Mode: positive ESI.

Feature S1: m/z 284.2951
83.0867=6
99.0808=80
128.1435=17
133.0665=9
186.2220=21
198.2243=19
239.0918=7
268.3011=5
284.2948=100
Likely formula C18H37NO ([M+H]+, ion C18H38NO+). (p = 0.89). tR 4.8 min.
Peak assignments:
  m/z 83.0867 C6H11+
  m/z 99.0808 C6H11O+
  m/z 128.1435 C8H18N+
  m/z 186.2220 C12H28N+ (loss of C6H10O)
  m/z 198.2243 C13H28N+ (loss of C5H10O)
  m/z 284.2948 precursor

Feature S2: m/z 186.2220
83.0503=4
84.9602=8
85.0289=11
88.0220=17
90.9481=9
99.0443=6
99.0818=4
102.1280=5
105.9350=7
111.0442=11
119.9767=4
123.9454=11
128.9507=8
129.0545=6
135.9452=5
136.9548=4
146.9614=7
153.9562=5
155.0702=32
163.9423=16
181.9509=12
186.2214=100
Ion formula probably C12H28N+. May be an in-source fragment. tR 4.8 min.

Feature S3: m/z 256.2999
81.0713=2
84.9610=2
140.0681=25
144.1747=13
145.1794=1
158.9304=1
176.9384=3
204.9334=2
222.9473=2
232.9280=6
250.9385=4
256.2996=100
The ion is C17H38N+. This scan alone may not settle the call. tR 4.9 min.

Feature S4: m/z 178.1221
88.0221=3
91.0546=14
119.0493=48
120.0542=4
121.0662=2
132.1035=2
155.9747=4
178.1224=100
The ion is C11H16NO+. This scan alone may not settle the call. (p = 0.98). tR 4.9 min.
Peak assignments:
  m/z 91.0546 C7H7+ (loss of C4H9NO)
  m/z 119.0493 C8H7O+ (loss of C3H9N)
  m/z 121.0662 C8H9O+ (loss of C3H7N)
  m/z 178.1224 precursor

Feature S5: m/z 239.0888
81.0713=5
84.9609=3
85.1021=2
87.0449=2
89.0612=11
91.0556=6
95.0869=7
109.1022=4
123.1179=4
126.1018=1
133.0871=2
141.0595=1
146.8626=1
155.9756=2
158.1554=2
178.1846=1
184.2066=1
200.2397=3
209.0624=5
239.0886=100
Fragments with one fitting formula: 109.1022 C8H13+, 95.0869 C7H11+, 89.0612 C4H9O2+, 87.0449 C4H7O2+, 85.1021 C6H13+, 81.0713 C6H9+. Often a marker: 89.0612 (polyethylene glycol unit); isomers are possible. No formula scored well. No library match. tR 4.9 min.

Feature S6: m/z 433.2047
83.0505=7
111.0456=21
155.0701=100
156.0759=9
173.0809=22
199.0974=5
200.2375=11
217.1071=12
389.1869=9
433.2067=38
[M+H]+ of C20H32O10; best candidate, uncertain: 1,4,7,14,17,20-hexaoxacyclohexacosane-8,13,21,26-tetrone, O=C1CCCCC(=O)OCCOCCOC(=O)CCCCC(=O)OCCOCCO1. Likely class: Carboxylic acids and derivatives. (p = 0.66). tR 4.9 min.
Candidates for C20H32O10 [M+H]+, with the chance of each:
  66% 1,4,7,14,17,20-hexaoxacyclohexacosane-8,13,21,26-tetrone, O=C1CCCCC(=O)OCCOCCOC(=O)CCCCC(=O)OCCOCCO1
  34% something else
Peak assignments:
  m/z 83.0505 C5H7O+
  m/z 111.0456 C6H7O2+
  m/z 155.0701 C8H11O3+
  m/z 173.0809 C8H13O4+
  m/z 199.0974 C10H15O4+
  m/z 217.1071 C10H17O5+
  m/z 433.2067 precursor

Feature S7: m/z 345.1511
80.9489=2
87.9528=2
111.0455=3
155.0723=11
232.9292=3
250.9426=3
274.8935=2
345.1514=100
[M+Na]+ of C14H26O8; best candidate, uncertain: bis[2-(2-hydroxyethoxy)ethyl] hexanedioate, O=C(CCCCC(=O)OCCOCCO)OCCOCCO. Likely class: Fatty Acyls. This ion alone may not settle the call. (p = 0.69). tR 4.9 min.
Peak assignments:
  m/z 111.0455 C6H7O2+
  m/z 155.0723 C8H11O3+
  m/z 345.1514 precursor

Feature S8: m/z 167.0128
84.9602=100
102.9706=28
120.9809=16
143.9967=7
Reads as inorganic or metal-containing ion. (p = 0.80). tR 4.9 min.

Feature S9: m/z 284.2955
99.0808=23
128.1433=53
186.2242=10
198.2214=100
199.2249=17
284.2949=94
Likely formula C18H37NO ([M+H]+, ion C18H38NO+). (p = 0.88). tR 4.9 min.
Peak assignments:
  m/z 99.0808 C6H11O+
  m/z 128.1433 C8H18N+
  m/z 186.2242 C12H28N+ (loss of C6H10O)
  m/z 198.2214 C13H28N+ (loss of C5H10O)
  m/z 284.2949 precursor

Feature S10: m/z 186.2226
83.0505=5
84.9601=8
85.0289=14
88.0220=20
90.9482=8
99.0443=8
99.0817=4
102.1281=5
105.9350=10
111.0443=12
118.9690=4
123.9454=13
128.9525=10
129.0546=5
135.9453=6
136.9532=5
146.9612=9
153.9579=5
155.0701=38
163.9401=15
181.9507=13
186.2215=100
Ion formula probably C12H28N+. The call may need more than this one scan. Some main peaks are unassigned, so the spectrum may be mixed. tR 4.9 min.

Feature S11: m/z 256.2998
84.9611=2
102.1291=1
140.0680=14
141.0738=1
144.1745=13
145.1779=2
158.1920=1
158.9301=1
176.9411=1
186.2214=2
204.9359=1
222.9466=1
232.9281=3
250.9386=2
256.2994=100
The ion is C17H38N+. This scan alone may not settle the call. tR 5.0 min.

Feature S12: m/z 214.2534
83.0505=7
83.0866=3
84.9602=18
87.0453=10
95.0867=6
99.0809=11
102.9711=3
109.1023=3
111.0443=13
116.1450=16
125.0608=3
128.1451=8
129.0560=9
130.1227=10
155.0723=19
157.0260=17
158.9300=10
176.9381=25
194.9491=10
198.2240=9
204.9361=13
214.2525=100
Ion formula probably C14H32N+. The call may need more than this one scan. tR 5.0 min.

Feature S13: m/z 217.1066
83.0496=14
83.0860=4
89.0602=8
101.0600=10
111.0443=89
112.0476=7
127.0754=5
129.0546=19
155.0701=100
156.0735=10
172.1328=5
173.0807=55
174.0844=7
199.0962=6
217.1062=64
[M+H]+ of C10H16O5; best candidate, uncertain: Lactone G (AA-DEG), O=C1CCCCC(=O)OCCOCCO1. (p = 0.63). tR 5.0 min.
Candidates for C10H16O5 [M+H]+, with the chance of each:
  63% Lactone G (AA-DEG), O=C1CCCCC(=O)OCCOCCO1
  37% something else
Peak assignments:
  m/z 83.0496 C5H7O+
  m/z 83.0860 C6H11+
  m/z 89.0602 C4H9O2+
  m/z 101.0600 C5H9O2+
  m/z 111.0443 C6H7O2+
  m/z 127.0754 C7H11O2+ (loss of C3H6O3)
  m/z 129.0546 C6H9O3+ (loss of C4H8O2)
  m/z 155.0701 C8H11O3+ (loss of C2H6O2)
  m/z 173.0807 C8H13O4+ (loss of C2H4O)
  m/z 199.0962 C10H15O4+ (loss of H2O)
  m/z 217.1062 precursor

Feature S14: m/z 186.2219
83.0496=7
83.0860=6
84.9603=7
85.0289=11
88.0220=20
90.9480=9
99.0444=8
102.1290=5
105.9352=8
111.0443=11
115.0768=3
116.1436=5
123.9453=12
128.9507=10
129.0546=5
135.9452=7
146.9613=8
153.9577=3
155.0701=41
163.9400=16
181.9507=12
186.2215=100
The ion is C12H28N+. May be an in-source fragment. Some main peaks are unassigned, so the spectrum may be mixed. tR 5.0 min.

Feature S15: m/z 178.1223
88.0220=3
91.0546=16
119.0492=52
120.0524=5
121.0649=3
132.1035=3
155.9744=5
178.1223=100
The ion is C11H16NO+. This scan alone may not settle the call. (p = 0.94). tR 5.1 min.
Peak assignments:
  m/z 91.0546 C7H7+ (loss of C4H9NO)
  m/z 119.0492 C8H7O+ (loss of C3H9N)
  m/z 121.0649 C8H9O+ (loss of C3H7N)
  m/z 178.1223 precursor

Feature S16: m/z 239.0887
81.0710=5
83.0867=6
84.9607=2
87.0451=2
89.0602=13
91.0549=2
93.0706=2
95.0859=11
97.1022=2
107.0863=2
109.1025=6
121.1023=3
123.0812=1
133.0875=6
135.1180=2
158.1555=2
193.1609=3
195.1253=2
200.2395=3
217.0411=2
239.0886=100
[M+Na]+ of C10H16O5; best candidate, uncertain: Lactone G (AA-DEG), O=C1CCCCC(=O)OCCOCCO1. This ion alone may not settle the call. (p = 0.58). tR 5.1 min.
Peak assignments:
  m/z 81.0710 C6H9+
  m/z 83.0867 C6H11+
  m/z 87.0451 C4H7O2+
  m/z 89.0602 C4H9O2+
  m/z 91.0549 C7H7+
  m/z 93.0706 C7H9+
  m/z 95.0859 C7H11+
  m/z 97.1022 C7H13+
  m/z 107.0863 C8H11+
  m/z 109.1025 C8H13+
  m/z 121.1023 C9H13+
  m/z 123.0812 C8H11O+
  m/z 133.0875 C6H13O3+
  m/z 239.0886 precursor

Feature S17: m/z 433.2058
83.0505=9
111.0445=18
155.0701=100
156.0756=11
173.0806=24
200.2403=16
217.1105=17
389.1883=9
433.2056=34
[M+H]+ of C20H32O10; best candidate, uncertain: 1,4,7,14,17,20-hexaoxacyclohexacosane-8,13,21,26-tetrone, O=C1CCCCC(=O)OCCOCCOC(=O)CCCCC(=O)OCCOCCO1. Likely class: Carboxylic acids and derivatives. (p = 0.64). tR 5.1 min.
Candidates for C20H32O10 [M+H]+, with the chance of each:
  64% 1,4,7,14,17,20-hexaoxacyclohexacosane-8,13,21,26-tetrone, O=C1CCCCC(=O)OCCOCCOC(=O)CCCCC(=O)OCCOCCO1
  36% something else
Peak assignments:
  m/z 83.0505 C5H7O+
  m/z 111.0445 C6H7O2+
  m/z 155.0701 C8H11O3+
  m/z 173.0806 C8H13O4+
  m/z 433.2056 precursor

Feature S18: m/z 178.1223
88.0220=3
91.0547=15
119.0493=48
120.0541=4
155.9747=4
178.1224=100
The ion is C11H16NO+. This scan alone may not settle the call. (p = 0.96). tR 5.2 min.
Peak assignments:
  m/z 91.0547 C7H7+ (loss of C4H9NO)
  m/z 119.0493 C8H7O+ (loss of C3H9N)
  m/z 178.1224 precursor

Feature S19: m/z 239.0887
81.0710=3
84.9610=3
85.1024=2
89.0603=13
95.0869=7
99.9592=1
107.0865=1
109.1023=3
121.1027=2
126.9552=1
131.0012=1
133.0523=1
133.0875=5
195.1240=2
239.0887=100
[M+Na]+ of C10H16O5; best candidate, uncertain: Lactone G (AA-DEG), O=C1CCCCC(=O)OCCOCCO1. This ion alone may not settle the call. (p = 0.58). tR 5.2 min.
Peak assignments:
  m/z 81.0710 C6H9+
  m/z 85.1024 C6H13+
  m/z 89.0603 C4H9O2+
  m/z 95.0869 C7H11+
  m/z 107.0865 C8H11+
  m/z 109.1023 C8H13+
  m/z 121.1027 C9H13+
  m/z 133.0875 C6H13O3+
  m/z 239.0887 precursor

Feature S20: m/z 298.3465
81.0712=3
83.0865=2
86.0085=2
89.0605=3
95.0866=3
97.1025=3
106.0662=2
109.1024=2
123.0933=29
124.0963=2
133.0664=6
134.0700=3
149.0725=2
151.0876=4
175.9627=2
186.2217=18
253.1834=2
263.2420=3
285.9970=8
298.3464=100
Ion formula probably C20H44N+. tR 5.2 min.

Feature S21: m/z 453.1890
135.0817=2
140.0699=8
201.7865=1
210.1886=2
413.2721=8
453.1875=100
Ion formula probably C24H30NaO7+. This ion alone may not settle the call. tR 5.2 min.

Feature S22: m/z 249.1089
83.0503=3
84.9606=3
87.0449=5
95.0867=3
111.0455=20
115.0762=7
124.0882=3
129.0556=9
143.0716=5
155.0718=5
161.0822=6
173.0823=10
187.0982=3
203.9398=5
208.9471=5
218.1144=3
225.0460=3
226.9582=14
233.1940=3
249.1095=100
Ion formula probably C12H18NaO4+. This scan alone may not settle the call. (p = 0.72). tR 5.2 min.
Peak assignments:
  m/z 83.0503 C5H7O+
  m/z 87.0449 C4H7O2+
  m/z 95.0867 C7H11+
  m/z 111.0455 C6H7O2+
  m/z 115.0762 C6H11O2+
  m/z 129.0556 C6H9O3+
  m/z 143.0716 C7H11O3+
  m/z 155.0718 C8H11O3+ (loss of C4H7NaO)
  m/z 161.0822 C7H13O4+ (loss of C5H5Na)
  m/z 173.0823 C8H13O4+ (loss of C4H5Na)
  m/z 187.0982 C9H15O4+ (loss of C3H3Na)
  m/z 249.1095 precursor

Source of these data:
Organism: Homo sapiens
Acquired on: Q Exactive
Study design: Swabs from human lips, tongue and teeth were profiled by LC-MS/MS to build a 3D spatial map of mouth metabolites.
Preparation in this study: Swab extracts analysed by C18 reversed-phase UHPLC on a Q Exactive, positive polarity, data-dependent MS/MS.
Material: mouth swab
Method: C18 RP-UHPLC, Q Exactive, positive mode
Title: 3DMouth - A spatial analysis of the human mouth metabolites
